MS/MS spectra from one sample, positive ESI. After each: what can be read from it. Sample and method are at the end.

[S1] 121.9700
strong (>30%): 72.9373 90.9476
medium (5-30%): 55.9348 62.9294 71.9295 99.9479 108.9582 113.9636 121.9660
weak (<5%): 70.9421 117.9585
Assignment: Likely inorganic or metal-containing ion. Retention 451 s.

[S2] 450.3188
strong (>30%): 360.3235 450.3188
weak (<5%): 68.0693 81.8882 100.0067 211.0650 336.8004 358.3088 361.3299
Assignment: Assigned ions: 360.3235 C22H43NNaO+, 358.3088 C22H41NNaO+. Tentative composition C24H45NNaO5+. Retention 451 s.

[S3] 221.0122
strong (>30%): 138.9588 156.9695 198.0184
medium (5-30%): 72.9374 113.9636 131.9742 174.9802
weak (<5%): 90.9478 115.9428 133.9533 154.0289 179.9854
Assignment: Likely inorganic or metal-containing ion. Retention 449 s.

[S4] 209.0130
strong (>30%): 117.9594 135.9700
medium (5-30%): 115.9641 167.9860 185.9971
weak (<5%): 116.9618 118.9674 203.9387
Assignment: Likely inorganic or metal-containing ion. Retention 450 s.

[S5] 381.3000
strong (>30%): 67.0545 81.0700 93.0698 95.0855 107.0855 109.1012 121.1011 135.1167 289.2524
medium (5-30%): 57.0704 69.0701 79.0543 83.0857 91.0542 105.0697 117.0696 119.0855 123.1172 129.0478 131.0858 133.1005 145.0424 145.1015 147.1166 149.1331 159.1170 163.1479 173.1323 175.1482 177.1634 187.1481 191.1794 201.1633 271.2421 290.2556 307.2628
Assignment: Peaks explained: 289.2524 C20H33O+, 95.0855 C7H11+. Likely formula C23H40O4 ([M+H]+, ion C23H41O4+). Retention 456 s.

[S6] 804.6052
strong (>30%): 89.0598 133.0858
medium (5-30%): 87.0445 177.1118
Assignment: No annotation. Retention 456 s.

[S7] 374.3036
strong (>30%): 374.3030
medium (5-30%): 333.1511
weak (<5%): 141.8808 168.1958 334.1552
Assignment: Composition C22H41NNaO2+; not identified further. This ion alone may not settle the call. Retention 449 s.

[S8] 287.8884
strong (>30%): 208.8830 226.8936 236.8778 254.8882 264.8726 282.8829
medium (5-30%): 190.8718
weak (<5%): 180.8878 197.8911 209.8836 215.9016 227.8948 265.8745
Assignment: Likely inorganic or metal-containing ion. Retention 448 s.

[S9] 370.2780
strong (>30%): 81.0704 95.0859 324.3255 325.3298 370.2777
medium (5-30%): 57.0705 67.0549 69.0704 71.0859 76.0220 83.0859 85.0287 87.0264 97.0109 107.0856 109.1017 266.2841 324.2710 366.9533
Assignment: Unknown. Retention 445 s.

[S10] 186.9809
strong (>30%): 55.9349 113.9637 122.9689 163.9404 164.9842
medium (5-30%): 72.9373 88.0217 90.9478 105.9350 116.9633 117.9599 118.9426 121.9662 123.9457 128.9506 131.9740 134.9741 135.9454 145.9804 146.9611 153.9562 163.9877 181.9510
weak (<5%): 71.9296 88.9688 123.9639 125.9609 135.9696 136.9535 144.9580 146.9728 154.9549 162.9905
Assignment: Likely inorganic or metal-containing ion. Retention 456 s.

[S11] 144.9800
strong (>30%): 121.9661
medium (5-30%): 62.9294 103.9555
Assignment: Likely inorganic or metal-containing ion. A better scan would help confirm this. Retention 457 s.

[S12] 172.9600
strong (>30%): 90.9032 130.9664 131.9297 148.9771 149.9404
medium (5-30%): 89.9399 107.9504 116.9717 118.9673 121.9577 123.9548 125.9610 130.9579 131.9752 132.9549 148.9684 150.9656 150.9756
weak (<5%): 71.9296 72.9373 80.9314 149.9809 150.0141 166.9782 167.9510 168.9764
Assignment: Likely inorganic or metal-containing ion. Retention 447 s.

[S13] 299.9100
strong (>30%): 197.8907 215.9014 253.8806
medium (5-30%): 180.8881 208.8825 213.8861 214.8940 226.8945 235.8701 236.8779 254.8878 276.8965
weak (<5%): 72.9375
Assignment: Likely inorganic or metal-containing ion. Retention 448 s.

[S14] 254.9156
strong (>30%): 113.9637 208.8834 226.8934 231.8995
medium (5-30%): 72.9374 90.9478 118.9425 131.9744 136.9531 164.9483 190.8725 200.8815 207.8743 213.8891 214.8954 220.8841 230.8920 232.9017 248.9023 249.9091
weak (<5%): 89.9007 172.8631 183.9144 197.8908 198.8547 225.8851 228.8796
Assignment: Likely inorganic or metal-containing ion. Retention 449 s.

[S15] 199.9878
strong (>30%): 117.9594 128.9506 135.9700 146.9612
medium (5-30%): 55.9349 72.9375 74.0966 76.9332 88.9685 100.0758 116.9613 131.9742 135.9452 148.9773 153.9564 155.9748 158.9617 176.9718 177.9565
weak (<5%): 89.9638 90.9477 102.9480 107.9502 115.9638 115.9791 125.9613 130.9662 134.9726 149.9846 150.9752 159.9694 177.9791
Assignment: Likely inorganic or metal-containing ion. Retention 449 s.

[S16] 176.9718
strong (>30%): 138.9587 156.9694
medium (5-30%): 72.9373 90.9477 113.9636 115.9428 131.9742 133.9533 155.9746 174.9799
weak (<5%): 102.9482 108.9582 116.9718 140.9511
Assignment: Likely inorganic or metal-containing ion. Retention 452 s.

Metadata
Organism or sample type: Mus musculus
Acquired on: Q Exactive
Sex: female
Material: uterus
Method: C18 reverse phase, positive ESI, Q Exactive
Extract: methanol-water (1:1)
Data set: ABX 3D Mouse Plates 17-21
